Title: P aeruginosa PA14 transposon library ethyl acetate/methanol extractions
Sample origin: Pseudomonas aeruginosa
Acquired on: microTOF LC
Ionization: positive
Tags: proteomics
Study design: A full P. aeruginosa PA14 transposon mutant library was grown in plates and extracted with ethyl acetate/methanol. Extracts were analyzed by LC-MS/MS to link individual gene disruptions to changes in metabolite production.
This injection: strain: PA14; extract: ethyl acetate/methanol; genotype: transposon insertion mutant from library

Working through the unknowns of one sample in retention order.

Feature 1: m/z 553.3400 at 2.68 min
86.0986 9
110.0754 6
116.0708 5 C5H10NO2+
141.1049 4
155.1184 10 C8H15N2O+
183.1325 10
184.1182 5 C7H14N5O+
185.0915 4
197.1310 5 C15H17+
200.1401 59 C9H18N3O2+
201.1355 11 C8H17N4O2+
211.1466 9 C16H19+
215.1414 9
216.1403 6 C14H18NO+
222.1185 6 C6H16N5O4+
223.1566 8
228.1363 14
229.1556 85 C11H21N2O3+
230.1524 7
272.0863 4
280.1039 4
297.1801 4
308.1967 6 C16H26N3O3+
325.1880 5 C15H25N4O4+
326.2076 100
327.2164 12
364.2209 4
380.1946 5 C17H26N5O5+ (C9H19NO2 lost)
389.7218 7
409.2538 5
437.7520 4
438.2348 4
439.2051 5
466.2159 5
470.1953 4
529.2942 4
Call: Tentatively CCC(C)C(NC(=O)C(N)CC(N)=O)C(=O)N1CCCC1C(=O)N1CCCC1C(=O)NC(CC(C)C)C(=O)O or a related isomer (C26H44N6O7, [M+H]+). Likely class: Polypeptides. A better scan would help confirm this.
Possible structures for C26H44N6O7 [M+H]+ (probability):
  CCC(C)C(NC(=O)C(N)CC(N)=O)C(=O)N1CCCC1C(=O)N1CCCC1C(=O)NC(CC(C)C)C(=O)O, p=0.28
  CCC(C)C(NC(=O)C1CCCN1C(=O)C1CCCN1C(=O)C(NC(=O)C(N)CC(N)=O)C(C)CC)C(=O)O (in silico), p=0.08
  something else, p=0.64

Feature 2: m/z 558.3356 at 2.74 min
70.0670 4
98.0618 2
166.0879 2
167.1167 3
171.1485 7 C9H19N2O+
195.1132 4
199.1471 5 C15H19+
229.1539 2
263.1404 85
264.1411 7
360.1926 100 C19H26N3O4+ (C10H18N2O2 lost)
361.1977 20
362.1982 2
Call: Likely CC(C)C(N)C(=O)NC(C(=O)N1CCCC1C(=O)N1CCCC1C(=O)NC(Cc1ccccc1)C(=O)O)C(C)C or a close isomer (C29H43N5O6, [M+H]+).
Possible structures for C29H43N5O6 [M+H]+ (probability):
  CC(C)C(N)C(=O)NC(C(=O)N1CCCC1C(=O)N1CCCC1C(=O)NC(Cc1ccccc1)C(=O)O)C(C)C, p=0.79
  something else, p=0.21

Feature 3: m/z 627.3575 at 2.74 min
70.0674 9
120.0808 5 C8H10N+
127.0892 10
155.0816 25 C7H11N2O2+
183.1552 4
195.0779 3
201.1178 3
211.1356 4
217.1340 33 C13H17N2O+
218.1318 5
229.1544 100 C11H21N2O3+
230.1585 15
245.1299 18
252.1377 5 C17H18NO+
270.1446 6 C12H20N3O4+
275.7575 3
286.1779 42
287.1786 3
289.0933 3
298.8305 3
299.1554 3
302.1536 3
326.2064 4
337.2217 11
338.2252 4
342.1866 4 C24H24NO+
360.1932 4
365.2118 5
383.2270 86
384.2289 20
385.2385 4
399.2004 6
400.1728 3
513.2491 3
530.2895 8 C28H40N3O7+ (C4H7N3 lost)
623.8459 3
Call: Tentatively Isoleucine, L-prolyl-phenylalanyl-prolylglycyl-prolyl-, CCC(C)C(NC(=O)C1CCCN1C(=O)CNC(=O)C1CCCN1C(=O)C(Cc1ccccc1)NC(=O)C1CCCN1)C(=O)O or a related isomer (C32H46N6O7, [M+H]+). Likely class: Polypeptides.
Possible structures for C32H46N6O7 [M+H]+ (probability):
  Isoleucine, L-prolyl-phenylalanyl-prolylglycyl-prolyl-, CCC(C)C(NC(=O)C1CCCN1C(=O)CNC(=O)C1CCCN1C(=O)C(Cc1ccccc1)NC(=O)C1CCCN1)C(=O)O, p=0.70
  CC(C)CC(NC(=O)C1CCCN1C(=O)CNC(=O)C1CCCN1C(=O)C(Cc1ccccc1)NC(=O)C1CCCN1)C(=O)O (in silico), p=0.03
  something else, p=0.27

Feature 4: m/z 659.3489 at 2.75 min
147.0752 13
169.0926 20
170.1058 8
194.0635 7
197.1259 10 C5H17N4O4+
198.1166 7
199.1016 9 C4H15N4O5+
217.1373 8
225.1233 9 C11H17N2O3+
226.1147 10 C5H16N5O5+
227.1037 47
229.1189 13
233.1241 9 C8H17N4O4+
244.1279 16
245.1208 19
255.1160 7
258.1487 8 C16H20NO2+
262.1171 6
282.1344 6
297.7186 7
299.1569 7
316.1724 9
324.1833 7
327.1050 6
335.1151 8
336.6734 7
339.2162 6
344.1789 100
345.1884 19
367.1950 7
374.1780 12
385.2323 7
391.2408 7
431.2173 8
491.2578 16
534.7600 7
Call: Ion formula probably C32H47N6O9+. A better scan would help confirm this.
Possible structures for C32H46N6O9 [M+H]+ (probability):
  CC(N)C(=O)N1CCCC1C(=O)NC(Cc1ccccc1)C(=O)N1CCCC1C(=O)NC(CCC(=O)O)C(=O)NC(C(=O)O)C(C)C (in silico), p=0.13
  something else, p=0.87

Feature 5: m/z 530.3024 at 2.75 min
70.0664 8 C4H8N+
116.0295 4
120.0814 23 C8H10N+
127.0891 26
132.0725 4
155.0835 40
157.1282 5
171.1132 4 C8H15N2O2+
183.1502 9 C10H19N2O+
192.1157 5
198.1346 5 C8H16N5O+
206.1363 4
216.1386 4 C14H18NO+
217.1347 5 C13H17N2O+
226.1128 6 C5H16N5O5+
229.1547 100 C11H21N2O3+
230.1581 18
245.1318 7 C19H17+
246.1253 6
251.1507 4
263.1397 6 C14H19N2O3+
281.0433 4
282.0273 4
284.1384 12
285.1402 4
301.1711 6
302.1496 4 C16H20N3O3+
332.7318 6
358.1878 6 C18H24N5O3+ (C9H16O3 lost)
366.7066 5
371.2000 11
399.1961 7
410.2375 4
441.2332 6
441.7243 5
474.1981 5
Call: Ion formula probably C27H40N5O6+. A better scan would help confirm this.
Possible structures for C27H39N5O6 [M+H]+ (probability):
  CCC(C)C(NC(=O)C1CCCN1C(=O)CNC(=O)C1CCCN1C(=O)C(N)Cc1ccccc1)C(=O)O, p=0.23
  CC(C)CC(NC(=O)C1CCCN1C(=O)CNC(=O)C1CCCN1C(=O)C(N)Cc1ccccc1)C(=O)O (in silico), p=0.05
  something else, p=0.72

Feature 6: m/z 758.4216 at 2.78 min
169.0983 3
171.1154 3
197.1284 2
199.1073 12
217.1348 15 C13H17N2O+
218.1375 3
227.1042 25
228.1071 4
229.1226 7 C15H17O2+
245.1271 10
247.1290 5
268.1654 10
269.1709 2
316.1675 2
344.1820 100
345.1823 20
387.2396 3
415.2327 3
471.2175 4
491.2455 4
588.3026 19
589.3075 4
590.2999 3
659.3339 3
Call: Ion formula probably C36H56N9O9+. Another ion of the same compound would help confirm this.

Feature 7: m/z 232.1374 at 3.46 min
146.0590 30 C9H8NO+ (C5H10O lost)
147.0634 17
148.0738 13 C9H10NO+ (C5H8O lost)
159.0629 9
175.0629 100
176.0654 10
183.0714 7
184.0732 8
Call: Likely formula C14H17NO2 ([M+H]+, ion C14H18NO2+).

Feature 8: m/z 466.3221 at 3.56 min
107.0952 14
121.1055 13
123.1157 18 C9H15+
143.0828 12
158.0802 32 C7H12NO3+
159.1167 18 C12H15+
161.1322 12 C12H17+
171.1185 24 C13H15+
183.1145 40
184.0905 12
185.1240 14
187.1455 16
199.1463 48 C15H19+
209.1285 44
210.1362 29
211.1467 23 C16H19+
213.1659 25 C16H21+
214.1571 14 C15H20N+
223.1466 12 C17H19+
227.1418 40 C16H19O+
228.1841 14
229.1572 13 C16H21O+
239.1781 17 C18H23+
241.1942 22 C18H25+
243.1774 21
259.1017 13
295.2029 16
296.2488 13
319.2391 67 C24H31+ (C2H13NO6 lost)
337.2525 100 C24H33O+ (C2H11NO5 lost)
338.2563 29
339.2532 16 C20H35O4+ (C6H9NO2 lost)
355.2617 14 C24H35O2+ (C2H9NO4 lost)
412.2815 72
413.2923 31
438.9013 12
Call: Ion formula probably C26H44NO6+.

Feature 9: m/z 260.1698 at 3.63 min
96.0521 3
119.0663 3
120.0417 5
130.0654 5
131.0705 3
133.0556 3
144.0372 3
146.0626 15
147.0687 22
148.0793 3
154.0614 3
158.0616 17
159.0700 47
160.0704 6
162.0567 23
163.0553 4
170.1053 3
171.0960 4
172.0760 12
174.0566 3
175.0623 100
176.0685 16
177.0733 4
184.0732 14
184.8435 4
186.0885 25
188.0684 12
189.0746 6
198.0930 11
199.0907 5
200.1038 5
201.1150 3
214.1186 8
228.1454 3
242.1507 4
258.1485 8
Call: Probably not a sample metabolite as such: calcium adduct ion, CaC15H26N+.

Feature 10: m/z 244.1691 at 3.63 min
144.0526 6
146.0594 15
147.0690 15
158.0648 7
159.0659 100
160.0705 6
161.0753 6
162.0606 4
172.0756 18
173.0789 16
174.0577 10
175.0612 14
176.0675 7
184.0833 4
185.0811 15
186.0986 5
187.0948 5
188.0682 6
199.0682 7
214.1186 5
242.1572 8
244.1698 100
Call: Likely formula C16H21NO ([M+H]+, ion C16H22NO+). Some main peaks are unassigned, so the spectrum may be mixed.

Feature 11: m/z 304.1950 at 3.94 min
116.0498 8 C8H6N+ (C10H20O3 lost)
132.0795 5 C9H10N+ (C9H16O3 lost)
143.0979 8
144.0526 5
145.0412 5
146.0562 8
147.0671 5
159.0698 12
160.0694 7
162.0551 18 C9H8NO2+ (C9H18O lost)
163.0635 5
172.0754 4 C11H10NO+ (C7H16O2 lost)
174.0530 4 C10H8NO2+ (C8H18O lost)
175.0540 9
176.0728 12
177.0682 5
183.0713 8
184.0750 8
185.0776 5
186.0637 11
188.0703 18 C11H10NO2+ (C7H16O lost)
198.0952 11
199.0953 6
200.0678 5
201.0789 14
202.0925 6
228.1358 5 C15H18NO+ (C3H8O2 lost)
229.1092 5
243.0145 5
245.1356 7
248.9628 6
268.1674 6 C18H22NO+ (2 H2O lost)
286.1813 100 C18H24NO2+ (H2O lost)
287.1786 12
288.1829 9
289.1792 6
Call: Ion formula probably C18H26NO3+. A better scan would help confirm this.

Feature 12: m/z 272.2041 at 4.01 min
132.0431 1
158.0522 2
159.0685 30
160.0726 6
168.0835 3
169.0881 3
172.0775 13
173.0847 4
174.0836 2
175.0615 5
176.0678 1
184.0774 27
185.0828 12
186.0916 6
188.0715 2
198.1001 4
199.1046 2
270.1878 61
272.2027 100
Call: Ion formula probably C18H26NO+. A better scan would help confirm this.

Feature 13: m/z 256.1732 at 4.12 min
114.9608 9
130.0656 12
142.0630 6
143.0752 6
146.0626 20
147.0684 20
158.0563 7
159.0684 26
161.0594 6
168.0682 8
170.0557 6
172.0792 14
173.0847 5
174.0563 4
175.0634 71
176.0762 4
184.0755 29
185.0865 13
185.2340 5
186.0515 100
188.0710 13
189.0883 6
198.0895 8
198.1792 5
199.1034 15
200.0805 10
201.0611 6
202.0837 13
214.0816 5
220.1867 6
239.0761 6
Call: Ion formula probably C17H22NO+. Some main peaks are unassigned, so the spectrum may be mixed.

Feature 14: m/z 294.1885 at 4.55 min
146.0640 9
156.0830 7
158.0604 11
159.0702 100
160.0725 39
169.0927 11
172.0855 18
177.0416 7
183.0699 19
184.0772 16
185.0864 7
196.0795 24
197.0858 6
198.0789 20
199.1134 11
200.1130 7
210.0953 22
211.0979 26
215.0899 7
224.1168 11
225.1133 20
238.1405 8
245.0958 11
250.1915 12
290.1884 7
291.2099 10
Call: Ion formula probably C20H24NO+. A better scan would help confirm this. Some main peaks are unassigned, so the spectrum may be mixed.

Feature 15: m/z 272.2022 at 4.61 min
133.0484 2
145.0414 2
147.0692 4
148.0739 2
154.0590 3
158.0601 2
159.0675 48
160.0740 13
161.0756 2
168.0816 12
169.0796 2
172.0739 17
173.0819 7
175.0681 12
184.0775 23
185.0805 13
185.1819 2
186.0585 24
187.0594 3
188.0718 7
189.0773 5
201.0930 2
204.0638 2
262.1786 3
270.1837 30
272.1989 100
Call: Likely formula C18H25NO ([M+H]+, ion C18H26NO+).

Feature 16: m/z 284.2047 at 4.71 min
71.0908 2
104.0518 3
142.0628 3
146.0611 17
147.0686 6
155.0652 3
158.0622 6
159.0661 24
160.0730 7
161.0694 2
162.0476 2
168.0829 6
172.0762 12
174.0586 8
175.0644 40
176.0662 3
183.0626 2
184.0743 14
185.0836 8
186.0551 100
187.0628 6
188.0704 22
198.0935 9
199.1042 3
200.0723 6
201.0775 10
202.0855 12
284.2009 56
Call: Ion formula probably C19H26NO+. A better scan would help confirm this. Some main peaks are unassigned, so the spectrum may be mixed.
